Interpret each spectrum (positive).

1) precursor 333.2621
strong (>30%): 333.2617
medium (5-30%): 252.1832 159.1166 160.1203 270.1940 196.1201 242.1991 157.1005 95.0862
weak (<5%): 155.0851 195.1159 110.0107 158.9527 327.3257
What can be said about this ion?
Best ion formula, uncertain: C21H34NO2+. The selected precursor is its M+1 isotope peak. Observed at 1.0 min.

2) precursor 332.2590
strong (>30%): 332.2585 [C21H34NO2+ (precursor)]
medium (5-30%): 159.1170 [C12H15+ (C9H19NO2 lost)] 251.1795 [C19H23+ (C2H11NO2 lost)] 269.1898 [C19H25O+ (C2H9NO lost)] 195.1170 241.1957 [C18H25+ (C3H9NO2 lost)]
weak (<5%): 145.1011 [C11H13+ (C10H21NO2 lost)] 95.0858 [C7H11+] 133.1015 [C10H13+ (C11H21NO2 lost)] 131.0856 [C10H11+] 105.0700 [C8H9+] 209.1324 185.1329 [C14H17+ (C7H17NO2 lost)] 81.0704 [C6H9+] 157.1011 [C12H13+ (C9H21NO2 lost)] 93.0701 [C7H9+] 147.1171 [C11H15+ (C10H19NO2 lost)] 223.1477 135.1166 [C10H15+ (C11H19NO2 lost)] 183.1174 119.0856 [C9H11+] 171.1169 [C13H15+ (C8H19NO2 lost)] 169.1012 [C13H13+ (C8H21NO2 lost)] 109.1012 [C8H13+] 161.1326 [C12H17+ (C9H17NO2 lost)] 91.0546 [C7H7+] 107.0856 [C8H11+] 67.0549 [C5H7+]
Annotation?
Best ion formula, uncertain: C21H34NO2+. Likely class: Steroids and steroid derivatives. Observed at 1.0 min.

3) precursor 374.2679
strong (>30%): 374.2697 [C23H36NO3+ (precursor)] 342.2419 [C22H32NO2+ (CH4O lost)]
medium (5-30%): 225.8852 313.8835
weak (<5%): 125.0965 [C8H13O+] 352.3302 146.8545
Annotation?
Best ion formula, uncertain: C23H36NO3+. Observed at 1.1 min.
Structure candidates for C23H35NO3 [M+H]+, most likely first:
  11% Lepedine, C=C1C2CCC3(C1O)C1CC4C5(C)CCC(OC)C4(C1N(CC)C5)C3C2O
  89% something else

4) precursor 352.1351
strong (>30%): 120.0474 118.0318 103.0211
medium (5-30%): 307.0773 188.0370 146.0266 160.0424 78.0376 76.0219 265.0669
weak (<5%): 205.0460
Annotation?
Precursor loses C2H7N to 307.0773. Ranked ion formulas (unconfirmed): C13H26N3O4S2+, score 0.12. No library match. Observed at 1.4 min.

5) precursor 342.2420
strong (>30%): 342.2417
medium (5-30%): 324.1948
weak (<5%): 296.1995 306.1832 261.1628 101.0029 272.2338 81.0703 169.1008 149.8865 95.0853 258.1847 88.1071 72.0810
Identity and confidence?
Best ion formula, uncertain: C22H32NO2+. Another ion of the same compound would help confirm this. Observed at 1.4 min.

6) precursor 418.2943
strong (>30%): 386.2683 [C24H36NO3+ (CH4O lost)] 418.2949 [C25H40NO4+ (precursor)]
medium (5-30%): 340.8702 206.1608 321.7435 278.8776 291.3488 66.0929
weak (<5%): 53.8960
What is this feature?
Best ion formula, uncertain: C25H40NO4+. Observed at 1.5 min.

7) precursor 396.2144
strong (>30%): 396.2135 [C22H31NNaO4+ (precursor)]
medium (5-30%): 336.1924 [C20H27NNaO2+ (C2H4O2 lost)] 378.2029 [C22H29NNaO3+ (H2O lost)] 316.3474 92.0045 84.9596 96.0932 81.0325 [C5H5O+]
Best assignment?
Best ion formula, uncertain: C22H31NNaO4+. Observed at 1.5 min.
Structure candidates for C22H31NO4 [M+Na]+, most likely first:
  11% COC(=O)C1(C)CCC2C(CC=C3CC(OC(C)=O)CCC32C)C1CC#N
  89% something else

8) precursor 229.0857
strong (>30%): 163.0386 [C9H7O3+ (C5H6 lost)]
medium (5-30%): 229.0850 [C14H13O3+ (precursor)] 107.0487 [C7H7O+ (C7H6O2 lost)] 119.0492 [C8H7O+ (C6H6O2 lost)]
weak (<5%): 79.0215 111.8772 137.0465 94.0063 134.9198
Annotation?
Likely formula C14H12O3 ([M+H]+, ion C14H13O3+). Observed at 1.7 min.
Structure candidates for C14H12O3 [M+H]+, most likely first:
  9% 7-(2-methylbut-3-yn-2-yloxy)chromen-2-one, C#CC(C)(C)Oc1ccc2ccc(=O)oc2c1
  5% 7-(3-methylbuta-1,2-dienoxy)chromen-2-one, CC(C)=C=COc1ccc2ccc(=O)oc2c1
  86% something else

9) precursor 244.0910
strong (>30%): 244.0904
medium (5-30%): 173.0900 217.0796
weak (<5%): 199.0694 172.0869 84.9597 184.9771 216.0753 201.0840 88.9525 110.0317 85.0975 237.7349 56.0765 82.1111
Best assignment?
Ion formula C12H11N4O2+; adduct and structure open. The selected precursor is its M+1 isotope peak. Observed at 1.7 min.

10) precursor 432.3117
strong (>30%): 386.2699 [C24H36NO3+ (C2H6O lost)] 432.3118 [C26H42NO4+ (precursor)]
medium (5-30%): 400.2876 104.9029 207.7753 195.2483 213.1694
weak (<5%): 68.9351
Which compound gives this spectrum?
Best ion formula, uncertain: C26H42NO4+. Observed at 1.8 min.

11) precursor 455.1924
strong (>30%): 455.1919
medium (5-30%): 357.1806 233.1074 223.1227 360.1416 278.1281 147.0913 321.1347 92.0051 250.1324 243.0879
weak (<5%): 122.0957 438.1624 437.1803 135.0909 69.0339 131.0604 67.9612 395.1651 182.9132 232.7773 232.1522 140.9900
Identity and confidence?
Precursor loses H2O to 437.1803. By mass alone: 147.0913 C9H11N2+, 135.0909 C8H11N2+, 131.0604 C8H7N2+, 122.0957 C8H12N+, 69.0339 C4H5O+. No formula scored well. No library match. Observed at 2.2 min.

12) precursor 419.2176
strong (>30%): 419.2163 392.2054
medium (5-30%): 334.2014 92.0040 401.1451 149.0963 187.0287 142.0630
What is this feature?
Precursor loses HCN to 392.2054. Ranked ion formulas (unconfirmed): C22H31N2O6+, score 0.24. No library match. Observed at 2.3 min.

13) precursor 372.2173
strong (>30%): 372.2157 [C22H30NO4+ (precursor)] 330.2056 [C20H28NO3+ (C2H2O lost)]
medium (5-30%): 232.9249 135.1437 63.9161 61.9308
What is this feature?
Best ion formula, uncertain: C22H30NO4+. Observed at 2.4 min.

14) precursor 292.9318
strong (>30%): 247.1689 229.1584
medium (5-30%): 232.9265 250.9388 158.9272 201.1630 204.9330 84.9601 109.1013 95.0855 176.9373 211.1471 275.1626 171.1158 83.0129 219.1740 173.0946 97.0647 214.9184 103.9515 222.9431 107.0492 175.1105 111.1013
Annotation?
By mass alone: 83.0129 C4H3O2+. No formula scored well. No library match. Observed at 2.5 min.

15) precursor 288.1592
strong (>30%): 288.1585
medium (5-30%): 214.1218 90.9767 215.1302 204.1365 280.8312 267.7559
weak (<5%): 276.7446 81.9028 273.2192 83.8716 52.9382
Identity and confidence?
Best ion formula, uncertain: C17H22NO3+. Observed at 2.6 min.

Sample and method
Mass spectrometer: LTQ Orbitrap
Preparation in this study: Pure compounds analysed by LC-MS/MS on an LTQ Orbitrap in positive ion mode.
Method: LTQ Orbitrap, positive mode
Material: pure plant-isolated natural compound
Run type: standard
Project: MSMS-Chooser-[PF078-Stds-01]
